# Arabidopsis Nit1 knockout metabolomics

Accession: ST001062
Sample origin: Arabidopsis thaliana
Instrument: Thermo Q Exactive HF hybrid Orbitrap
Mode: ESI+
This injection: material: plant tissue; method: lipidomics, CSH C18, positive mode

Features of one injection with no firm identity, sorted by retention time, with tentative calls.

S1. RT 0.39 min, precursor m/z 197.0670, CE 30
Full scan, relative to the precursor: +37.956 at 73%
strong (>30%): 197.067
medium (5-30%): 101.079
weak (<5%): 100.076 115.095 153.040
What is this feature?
The ion is C6H14NO4S+. The selected precursor is its M+1 isotope peak.

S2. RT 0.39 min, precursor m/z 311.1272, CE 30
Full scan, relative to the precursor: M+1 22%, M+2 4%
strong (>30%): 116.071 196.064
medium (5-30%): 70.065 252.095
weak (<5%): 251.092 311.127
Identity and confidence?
Candidate ion formulas, none certain: C11H23N2O6S+, score 0.64. The first would be C11H22N2O6S as [M+H]+. Under C11H23N2O6S+: fragments: 196.064 C6H14NO4S+, 116.071 C5H10NO2+, 70.065 C4H8N+.

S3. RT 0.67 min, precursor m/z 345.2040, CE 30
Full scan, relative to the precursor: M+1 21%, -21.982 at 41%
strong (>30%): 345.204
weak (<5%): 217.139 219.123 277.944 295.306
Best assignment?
The ion is C19H30NaO4+. Another ion of the same compound would help confirm this.
